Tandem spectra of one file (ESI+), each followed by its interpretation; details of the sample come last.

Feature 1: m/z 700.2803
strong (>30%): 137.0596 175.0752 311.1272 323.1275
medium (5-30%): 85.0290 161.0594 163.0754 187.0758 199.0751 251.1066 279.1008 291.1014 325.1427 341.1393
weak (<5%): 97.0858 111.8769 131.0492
[M+NH4]+ of C32H42O16; a weak lead is COc1cc(C2Oc3c(OC)cc(C=CCOC4OC(CO)C(O)C(O)C4O)cc3C2CO)ccc1OC1OC(CO)C(O)C(O)C1O or something close to it. Retention time: 240 s.
Peak assignments: 85.0290 C4H5O2+ | 137.0596 C8H9O2+ | 161.0594 C10H9O2+ | 163.0754 C10H11O2+ | 175.0752 C11H11O2+ | 187.0758 C12H11O2+ | 199.0751 C13H11O2+ | 251.1066 C17H15O2+ | 279.1008 C18H15O3+ | 291.1014 C19H15O3+ | 311.1272 C19H19O4+ | 323.1275 C20H19O4+ | 325.1427 C20H21O4+ | 341.1393 C20H21O5+

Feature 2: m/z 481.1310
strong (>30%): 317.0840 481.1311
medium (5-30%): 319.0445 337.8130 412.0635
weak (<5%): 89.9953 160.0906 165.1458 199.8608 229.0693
Ion C20H26NaO12+, likely [M+Na]+ of C20H26O12; structure open. This scan alone may not settle the call. Retention time: 224 s.
Candidates for C20H26O12 [M+Na]+, with the chance of each: COc1cc(C=CCO)cc(OC)c1OC1OC(COC(=O)CC(=O)O)C(O)C(O)C1O (in silico) 0.14 | something else 0.86
Peak assignments: 229.0693 C8H14NaO6+ | 317.0840 C11H18NaO9+ | 319.0445 C13H12NaO8+ | 481.1311 precursor

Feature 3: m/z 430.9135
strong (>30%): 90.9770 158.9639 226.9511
Reads as inorganic or metal-containing ion. Retention time: 105 s.

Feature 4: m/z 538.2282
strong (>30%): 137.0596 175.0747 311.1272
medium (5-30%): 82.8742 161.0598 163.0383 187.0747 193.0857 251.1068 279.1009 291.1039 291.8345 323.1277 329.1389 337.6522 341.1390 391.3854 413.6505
Likely Dehydrodiconiferyl alcohol 4-O-beta-D-glucopyranoside, COc1cc(C2Oc3c(OC)cc(C=CCO)cc3C2CO)ccc1OC1OC(CO)C(O)C(O)C1O or a close isomer (C26H32O11, [M+NH4]+). Class: 2-arylbenzofuran flavonoids. Retention time: 265 s.
Candidates for C26H32O11 [M+NH4]+, with the chance of each: Dehydrodiconiferyl alcohol 4-O-beta-D-glucopyranoside, COc1cc(C2Oc3c(OC)cc(C=CCO)cc3C2CO)ccc1OC1OC(CO)C(O)C(O)C1O 0.85 | something else 0.15
Peak assignments: 137.0596 C8H9O2+ | 161.0598 C10H9O2+ | 163.0383 C9H7O3+ | 175.0747 C11H11O2+ | 193.0857 C11H13O3+ | 251.1068 C17H15O2+ | 279.1009 C18H15O3+ | 311.1272 C19H19O4+ | 329.1389 C19H21O5+ | 341.1390 C20H21O5+

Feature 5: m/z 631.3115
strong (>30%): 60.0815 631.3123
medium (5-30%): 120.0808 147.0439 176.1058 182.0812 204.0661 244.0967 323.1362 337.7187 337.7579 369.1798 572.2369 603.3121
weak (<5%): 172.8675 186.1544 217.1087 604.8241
Mass differences fit C3H9N to 572.2369. By mass alone: 120.0808 C8H10N+, 60.0815 C3H10N+. Retention time: 271 s.

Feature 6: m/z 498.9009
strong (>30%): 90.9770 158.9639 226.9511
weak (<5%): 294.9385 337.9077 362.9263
Likely salt cluster ion: C7H3O10F6Na6+. Retention time: 105 s.

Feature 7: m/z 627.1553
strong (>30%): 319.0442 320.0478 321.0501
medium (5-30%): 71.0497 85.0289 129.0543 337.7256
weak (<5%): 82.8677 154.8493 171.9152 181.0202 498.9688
Composition C27H31O17+; not identified further. Class: Flavonoids. Retention time: 247 s.
Peak assignments: 71.0497 C4H7O+ | 85.0289 C4H5O2+ | 129.0543 C6H9O3+ | 319.0442 C15H11O8+

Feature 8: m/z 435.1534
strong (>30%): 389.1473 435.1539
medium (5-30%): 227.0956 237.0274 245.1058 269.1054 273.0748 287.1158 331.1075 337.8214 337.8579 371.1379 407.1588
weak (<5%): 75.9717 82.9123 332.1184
Reads as metal adduct ion. Retention time: 221 s.

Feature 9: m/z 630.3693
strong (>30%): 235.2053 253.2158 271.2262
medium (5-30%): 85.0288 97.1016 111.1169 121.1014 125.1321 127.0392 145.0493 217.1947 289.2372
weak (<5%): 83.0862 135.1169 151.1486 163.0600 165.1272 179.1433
[M+NH4]+ of C28H52O14; a weak lead is O=C(O)CCCCCCCCCCCCCC(O)COC1OC(CO)C(OC2OC(CO)C(O)C(O)C2O)C(O)C1O or something close to it. Retention time: 301 s.
Peak assignments: 83.0862 C6H11+ | 85.0288 C4H5O2+ | 97.1016 C7H13+ | 111.1169 C8H15+ | 121.1014 C9H13+ | 125.1321 C9H17+ | 127.0392 C6H7O3+ | 135.1169 C10H15+ | 145.0493 C6H9O4+ | 151.1486 C11H19+ | 163.0600 C6H11O5+ | 165.1272 C11H17O+ | 179.1433 C12H19O+ | 217.1947 C16H25+ | 235.2053 C16H27O+ | 253.2158 C16H29O2+ | 271.2262 C16H31O3+ | 289.2372 C16H33O4+

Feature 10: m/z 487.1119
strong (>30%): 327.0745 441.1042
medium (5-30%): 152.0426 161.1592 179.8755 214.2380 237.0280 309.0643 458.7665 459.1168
Formula candidates: C24H20N2NaO8+ 0.13. Mass differences fit CO to 459.1168. Retention time: 230 s.

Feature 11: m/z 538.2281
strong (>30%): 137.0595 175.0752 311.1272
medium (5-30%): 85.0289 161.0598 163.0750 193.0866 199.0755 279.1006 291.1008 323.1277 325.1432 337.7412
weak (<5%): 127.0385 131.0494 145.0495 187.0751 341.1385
[M+NH4]+ of C26H32O11; a weak lead is COc1cc(C2Oc3c(OC)cc(C=CCO)cc3C2COC2OC(CO)C(O)C(O)C2O)ccc1O or something close to it. Class: 2-arylbenzofuran flavonoids. Retention time: 283 s.
Candidates for C26H32O11 [M+NH4]+, with the chance of each: Dehydrodiconiferyl alcohol 4-O-beta-D-glucopyranoside, COc1cc(C2Oc3c(OC)cc(C=CCO)cc3C2CO)ccc1OC1OC(CO)C(O)C(O)C1O 0.30 | COc1cc(C2Oc3c(OC)cc(C=CCO)cc3C2COC2OC(CO)C(O)C(O)C2O)ccc1O 0.05 | COc1cc(C2Oc3c(OC)cc(C=CCOC4OC(CO)C(O)C(O)C4O)cc3C2CO)ccc1O 0.05 | something else 0.60
Peak assignments: 85.0289 C4H5O2+ | 131.0494 C9H7O+ | 137.0595 C8H9O2+ | 161.0598 C10H9O2+ | 163.0750 C10H11O2+ | 175.0752 C11H11O2+ | 187.0751 C12H11O2+ | 193.0866 C11H13O3+ | 199.0755 C13H11O2+ | 279.1006 C18H15O3+ | 291.1008 C19H15O3+ | 311.1272 C19H19O4+ | 325.1432 C20H21O4+ | 341.1385 C20H21O5+

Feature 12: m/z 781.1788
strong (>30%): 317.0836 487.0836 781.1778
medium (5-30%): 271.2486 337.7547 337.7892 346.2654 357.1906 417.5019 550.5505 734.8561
Ion C32H38NaO21+, likely [M+Na]+ of C32H38O21; structure open. Retention time: 234 s.
Candidates for C32H38O21 [M+Na]+, with the chance of each: O=c1c(OC2OC(CO)C(O)C(O)C2OC2OCC(O)C(O)C2O)c(-c2ccc(O)c(OC3OC(CO)C(O)C(O)C3O)c2)oc2cc(O)cc(O)c12 0.17 | O=c1c(OC2OCC(O)C(O)C2OC2OC(CO)C(O)C(O)C2O)c(-c2ccc(O)c(O)c2)oc2cc(OC3OC(CO)C(O)C(O)C3O)cc(O)c12 0.04 | something else 0.79
Peak assignments: 317.0836 C11H18NaO9+ | 487.0836 C21H20NaO12+ | 781.1778 precursor

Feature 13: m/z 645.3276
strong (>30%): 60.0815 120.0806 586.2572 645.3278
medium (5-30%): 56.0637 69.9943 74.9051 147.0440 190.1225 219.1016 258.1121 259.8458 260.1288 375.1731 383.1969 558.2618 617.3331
Ion formula probably C36H45N4O7+. This scan alone may not settle the call. Retention time: 295 s.
Peak assignments: 60.0815 C3H10N+ | 120.0806 C8H10N+ | 147.0440 C9H7O2+ | 190.1225 C12H16NO+ | 219.1016 C13H15O3+ | 258.1121 C15H16NO3+ | 260.1288 C15H18NO3+ | 383.1969 C22H27N2O4+ | 558.2618 C32H36N3O6+ | 586.2572 C33H36N3O7+ | 617.3331 C35H45N4O6+ | 645.3278 precursor

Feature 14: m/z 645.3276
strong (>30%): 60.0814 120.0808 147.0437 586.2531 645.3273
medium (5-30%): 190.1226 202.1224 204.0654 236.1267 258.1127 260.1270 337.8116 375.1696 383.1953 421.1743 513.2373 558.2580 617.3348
Ion formula probably C36H45N4O7+. This scan alone may not settle the call. Retention time: 293 s.
Peak assignments: 60.0814 C3H10N+ | 120.0808 C8H10N+ | 147.0437 C9H7O2+ | 190.1226 C12H16NO+ | 202.1224 C13H16NO+ | 204.0654 C11H10NO3+ | 258.1127 C15H16NO3+ | 375.1696 C23H23N2O3+ | 558.2580 C32H36N3O6+ | 586.2531 C33H36N3O7+ | 617.3348 C35H45N4O6+ | 645.3273 precursor

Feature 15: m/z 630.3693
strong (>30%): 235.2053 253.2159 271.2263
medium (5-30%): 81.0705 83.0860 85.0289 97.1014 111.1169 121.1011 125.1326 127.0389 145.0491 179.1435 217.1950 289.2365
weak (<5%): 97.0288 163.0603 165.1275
[M+NH4]+ of C28H52O14; a weak lead is O=C(O)CCCCCCCCCCCCCC(O)COC1OC(CO)C(OC2OC(CO)C(O)C(O)C2O)C(O)C1O or something close to it. Retention time: 302 s.
Peak assignments: 81.0705 C6H9+ | 83.0860 C6H11+ | 85.0289 C4H5O2+ | 97.0288 C5H5O2+ | 97.1014 C7H13+ | 111.1169 C8H15+ | 121.1011 C9H13+ | 125.1326 C9H17+ | 127.0389 C6H7O3+ | 145.0491 C6H9O4+ | 163.0603 C6H11O5+ | 165.1275 C11H17O+ | 179.1435 C12H19O+ | 217.1950 C16H25+ | 235.2053 C16H27O+ | 253.2159 C16H29O2+ | 271.2263 C16H31O3+ | 289.2365 C16H33O4+

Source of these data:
Organism: Squamellaria kajewskii
MS platform: Orbitrap Fusion
Material: flower
Setting: botanical garden, adult live plants
Dataset: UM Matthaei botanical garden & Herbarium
